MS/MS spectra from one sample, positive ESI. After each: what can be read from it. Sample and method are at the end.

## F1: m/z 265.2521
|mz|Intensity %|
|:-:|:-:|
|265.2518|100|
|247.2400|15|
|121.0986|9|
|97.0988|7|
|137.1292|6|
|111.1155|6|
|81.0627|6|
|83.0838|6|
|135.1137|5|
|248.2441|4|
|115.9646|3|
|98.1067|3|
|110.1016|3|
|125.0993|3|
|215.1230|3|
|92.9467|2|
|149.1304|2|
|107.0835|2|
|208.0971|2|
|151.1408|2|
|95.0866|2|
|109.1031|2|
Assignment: The ion is C18H33O+. Possibly formed in the source. Retention 9.7 min.

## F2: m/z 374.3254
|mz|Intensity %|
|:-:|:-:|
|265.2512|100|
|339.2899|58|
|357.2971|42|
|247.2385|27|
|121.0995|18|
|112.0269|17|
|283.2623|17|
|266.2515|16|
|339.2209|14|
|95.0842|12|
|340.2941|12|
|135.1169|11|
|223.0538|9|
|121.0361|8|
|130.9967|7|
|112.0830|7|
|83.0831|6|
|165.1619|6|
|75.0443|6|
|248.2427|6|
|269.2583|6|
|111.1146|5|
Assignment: Ion C21H44NO4+, likely [M+NH4]+ of C21H40O4; structure open. A better scan would help confirm this. Retention 9.7 min.
Fragment ions: 75.0443 C3H7O2+ | 95.0842 C7H11+ | 135.1169 C10H15+ | 265.2512 C18H33O+ | 283.2623 C18H35O2+ (loss of C3H9NO2) | 357.2971 C21H41O4+ (loss of NH3)

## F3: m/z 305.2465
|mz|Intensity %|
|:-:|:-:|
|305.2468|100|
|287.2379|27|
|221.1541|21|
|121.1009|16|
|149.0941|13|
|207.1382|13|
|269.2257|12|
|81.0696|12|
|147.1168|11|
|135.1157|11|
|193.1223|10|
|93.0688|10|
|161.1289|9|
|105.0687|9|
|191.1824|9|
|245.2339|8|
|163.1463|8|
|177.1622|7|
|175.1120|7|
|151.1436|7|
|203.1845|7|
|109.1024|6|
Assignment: The ion is C20H33O2+. Retention 9.8 min.

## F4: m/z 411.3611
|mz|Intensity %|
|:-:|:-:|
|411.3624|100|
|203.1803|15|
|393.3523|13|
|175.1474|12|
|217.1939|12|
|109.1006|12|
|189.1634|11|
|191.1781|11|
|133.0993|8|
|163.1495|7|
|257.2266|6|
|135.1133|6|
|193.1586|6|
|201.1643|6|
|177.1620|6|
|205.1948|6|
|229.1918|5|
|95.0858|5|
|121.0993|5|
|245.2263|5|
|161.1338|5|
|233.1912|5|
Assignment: The ion is C29H47O+. A better scan would help confirm this. Retention 9.7 min.

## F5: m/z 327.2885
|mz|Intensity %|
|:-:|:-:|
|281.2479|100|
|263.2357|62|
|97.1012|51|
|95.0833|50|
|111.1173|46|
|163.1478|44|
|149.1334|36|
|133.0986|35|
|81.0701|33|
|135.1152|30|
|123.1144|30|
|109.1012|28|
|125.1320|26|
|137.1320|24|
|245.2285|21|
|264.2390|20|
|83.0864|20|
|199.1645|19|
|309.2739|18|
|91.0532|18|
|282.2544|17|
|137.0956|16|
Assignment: The ion is C20H39O3+. A better scan would help confirm this. Retention 9.6 min.

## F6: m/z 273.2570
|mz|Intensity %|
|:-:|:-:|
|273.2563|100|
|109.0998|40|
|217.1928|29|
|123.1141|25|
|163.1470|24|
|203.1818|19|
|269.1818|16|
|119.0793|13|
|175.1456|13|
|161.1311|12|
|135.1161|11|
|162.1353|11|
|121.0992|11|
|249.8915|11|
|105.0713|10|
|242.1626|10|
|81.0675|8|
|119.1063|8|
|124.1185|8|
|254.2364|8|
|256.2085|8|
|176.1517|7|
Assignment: The ion is C20H33+. Retention 10.1 min.

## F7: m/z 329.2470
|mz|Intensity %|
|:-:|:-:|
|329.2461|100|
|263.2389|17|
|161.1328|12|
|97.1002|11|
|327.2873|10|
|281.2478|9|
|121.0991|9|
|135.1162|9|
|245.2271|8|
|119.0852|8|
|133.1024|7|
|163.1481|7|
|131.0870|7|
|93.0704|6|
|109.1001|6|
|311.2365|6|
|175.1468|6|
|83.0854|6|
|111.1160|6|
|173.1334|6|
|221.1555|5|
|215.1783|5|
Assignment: The ion is C22H33O2+. Retention 9.7 min.

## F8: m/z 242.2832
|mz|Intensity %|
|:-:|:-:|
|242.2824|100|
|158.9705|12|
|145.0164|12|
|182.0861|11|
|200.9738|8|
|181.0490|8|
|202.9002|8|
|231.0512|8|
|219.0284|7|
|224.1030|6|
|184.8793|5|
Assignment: Tentative composition C16H36N+. Retention 10.1 min.

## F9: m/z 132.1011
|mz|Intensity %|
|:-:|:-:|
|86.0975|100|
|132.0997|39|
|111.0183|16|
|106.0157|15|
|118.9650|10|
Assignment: Tentative composition C6H14NO2+. Retention 10.0 min.

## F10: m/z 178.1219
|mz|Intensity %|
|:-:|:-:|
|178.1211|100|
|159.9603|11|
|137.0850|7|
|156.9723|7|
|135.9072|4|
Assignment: Tentative composition C11H16NO+. A better scan would help confirm this. Retention 9.6 min.

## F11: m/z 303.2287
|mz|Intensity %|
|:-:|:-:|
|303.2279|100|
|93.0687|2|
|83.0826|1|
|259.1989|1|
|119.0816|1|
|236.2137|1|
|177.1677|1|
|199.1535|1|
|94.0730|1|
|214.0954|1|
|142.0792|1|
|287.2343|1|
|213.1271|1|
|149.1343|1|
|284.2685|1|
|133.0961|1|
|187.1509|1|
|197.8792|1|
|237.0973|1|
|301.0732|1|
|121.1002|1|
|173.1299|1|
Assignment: Tentative composition C18H32NaO2+. A better scan would help confirm this. Retention 9.8 min.

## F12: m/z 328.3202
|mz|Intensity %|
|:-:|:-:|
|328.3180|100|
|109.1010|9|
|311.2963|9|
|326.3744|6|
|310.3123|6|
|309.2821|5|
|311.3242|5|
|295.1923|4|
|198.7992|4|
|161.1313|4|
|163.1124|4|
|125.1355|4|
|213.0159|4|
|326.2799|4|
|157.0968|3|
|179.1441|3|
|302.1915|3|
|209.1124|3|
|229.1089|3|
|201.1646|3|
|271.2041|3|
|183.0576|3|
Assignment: The ion is C20H42NO2+. Retention 9.9 min.

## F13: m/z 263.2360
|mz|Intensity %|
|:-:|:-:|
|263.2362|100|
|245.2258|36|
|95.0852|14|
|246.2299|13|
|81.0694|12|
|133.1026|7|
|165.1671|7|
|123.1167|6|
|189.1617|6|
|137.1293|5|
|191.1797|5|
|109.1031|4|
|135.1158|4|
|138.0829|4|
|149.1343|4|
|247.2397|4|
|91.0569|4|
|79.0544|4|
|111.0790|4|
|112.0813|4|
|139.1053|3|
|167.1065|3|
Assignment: The ion is C18H31O+. A better scan would help confirm this. Retention 9.8 min.
Fragment ions: 79.0544 C6H7+ | 81.0694 C6H9+ | 95.0852 C7H11+ | 111.0790 C7H11O+ | 123.1167 C9H15+ | 135.1158 C10H15+ | 245.2258 C18H29+ (loss of H2O) | 263.2362 precursor

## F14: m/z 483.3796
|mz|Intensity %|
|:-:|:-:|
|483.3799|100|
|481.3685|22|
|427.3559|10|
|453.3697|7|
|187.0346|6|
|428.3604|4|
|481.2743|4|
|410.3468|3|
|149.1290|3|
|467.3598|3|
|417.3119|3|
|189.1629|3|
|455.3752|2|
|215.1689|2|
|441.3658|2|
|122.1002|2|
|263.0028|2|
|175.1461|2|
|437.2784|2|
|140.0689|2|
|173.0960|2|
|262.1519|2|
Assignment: Tentative composition C30H52NaO3+. Retention 9.9 min.

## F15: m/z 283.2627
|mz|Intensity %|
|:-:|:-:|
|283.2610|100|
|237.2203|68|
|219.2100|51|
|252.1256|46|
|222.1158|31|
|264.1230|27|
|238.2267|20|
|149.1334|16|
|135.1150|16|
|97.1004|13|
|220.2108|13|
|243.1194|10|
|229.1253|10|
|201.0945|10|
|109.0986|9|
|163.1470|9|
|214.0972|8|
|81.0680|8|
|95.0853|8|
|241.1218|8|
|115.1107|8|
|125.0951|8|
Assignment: Likely the lipid FA 16:1 ethyl ester (C18H34O2, [M+H]+). Retention 9.5 min.

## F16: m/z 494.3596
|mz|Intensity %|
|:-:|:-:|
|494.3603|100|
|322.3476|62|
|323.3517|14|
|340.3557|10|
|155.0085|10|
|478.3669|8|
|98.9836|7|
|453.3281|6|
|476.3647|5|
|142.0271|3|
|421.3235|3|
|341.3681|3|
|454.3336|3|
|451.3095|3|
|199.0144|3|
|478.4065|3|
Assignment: Ion C25H53NO6P+, likely [M+H]+ of C25H52NO6P; structure open. Retention 9.6 min.

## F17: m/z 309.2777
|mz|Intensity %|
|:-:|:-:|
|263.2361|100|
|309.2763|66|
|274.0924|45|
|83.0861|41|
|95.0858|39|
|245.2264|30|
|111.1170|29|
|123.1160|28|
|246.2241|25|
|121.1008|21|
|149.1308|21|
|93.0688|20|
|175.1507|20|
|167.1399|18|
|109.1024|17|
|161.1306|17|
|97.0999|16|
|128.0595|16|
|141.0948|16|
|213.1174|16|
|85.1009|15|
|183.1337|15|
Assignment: Ion C20H37O2+, likely [M+H]+ of C20H36O2; structure open. Retention 9.8 min.

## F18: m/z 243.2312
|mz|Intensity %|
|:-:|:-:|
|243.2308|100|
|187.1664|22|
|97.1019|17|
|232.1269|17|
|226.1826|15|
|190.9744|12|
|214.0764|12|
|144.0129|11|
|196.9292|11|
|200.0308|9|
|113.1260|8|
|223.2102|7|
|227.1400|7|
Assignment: Tentative composition C15H31O2+. A better scan would help confirm this. Retention 9.6 min.

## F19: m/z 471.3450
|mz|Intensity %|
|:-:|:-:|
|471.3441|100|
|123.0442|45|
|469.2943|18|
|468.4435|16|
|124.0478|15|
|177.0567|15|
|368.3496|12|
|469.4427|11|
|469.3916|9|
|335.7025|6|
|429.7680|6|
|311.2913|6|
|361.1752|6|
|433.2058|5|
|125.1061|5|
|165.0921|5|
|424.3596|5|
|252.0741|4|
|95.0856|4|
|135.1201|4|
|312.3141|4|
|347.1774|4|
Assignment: Tentative composition C30H47O4+. Retention 9.6 min.

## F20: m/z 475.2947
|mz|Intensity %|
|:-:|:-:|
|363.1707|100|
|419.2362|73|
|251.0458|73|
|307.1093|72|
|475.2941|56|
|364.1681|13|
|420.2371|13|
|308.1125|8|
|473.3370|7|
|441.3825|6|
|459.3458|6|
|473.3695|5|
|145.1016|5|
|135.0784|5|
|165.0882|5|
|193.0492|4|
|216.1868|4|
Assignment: Ion C28H44O4P+, likely [M+H]+ of C28H43O4P; structure open. Retention 9.9 min.
Fragment ions: 251.0458 C12H12O4P+ | 307.1093 C16H20O4P+ | 363.1707 C20H28O4P+ | 475.2941 precursor
Chance of each structure for C28H43O4P [M+H]+: bis(2,4-ditert-butylphenyl) hydrogen phosphate, CC(C)(C)c1ccc(OP(=O)(O)Oc2ccc(C(C)(C)C)cc2C(C)(C)C)c(C(C)(C)C)c1 (30%) | bis(2,6-ditert-butylphenyl) hydrogen phosphate, CC(C)(C)c1cccc(C(C)(C)C)c1OP(=O)(O)Oc1c(C(C)(C)C)cccc1C(C)(C)C (7%) | CC(C)(C)CC(C)(C)c1ccc(OP(=O)(O)Oc2ccc(C(C)(C)CC(C)(C)C)cc2)cc1 (4%) | bis(3,5-ditert-butylphenyl) hydrogen phosphate, CC(C)(C)c1cc(OP(=O)(O)Oc2cc(C(C)(C)C)cc(C(C)(C)C)c2)cc(C(C)(C)C)c1 (3%) | other (56%)

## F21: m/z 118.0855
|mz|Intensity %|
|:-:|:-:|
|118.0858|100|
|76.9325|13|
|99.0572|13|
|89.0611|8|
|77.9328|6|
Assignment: Tentative composition C5H12NO2+. A better scan would help confirm this. Retention 10.0 min.

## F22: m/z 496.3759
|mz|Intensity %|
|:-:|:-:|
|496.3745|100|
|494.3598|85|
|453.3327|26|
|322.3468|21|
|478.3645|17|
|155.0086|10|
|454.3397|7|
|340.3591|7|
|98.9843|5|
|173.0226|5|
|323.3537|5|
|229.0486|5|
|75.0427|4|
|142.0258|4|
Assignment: The ion is C25H55NO6P+. Retention 9.5 min.

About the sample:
Source: Mus musculus
Instrument: maXis
This injection: health: autism spectrum disorder model
Project: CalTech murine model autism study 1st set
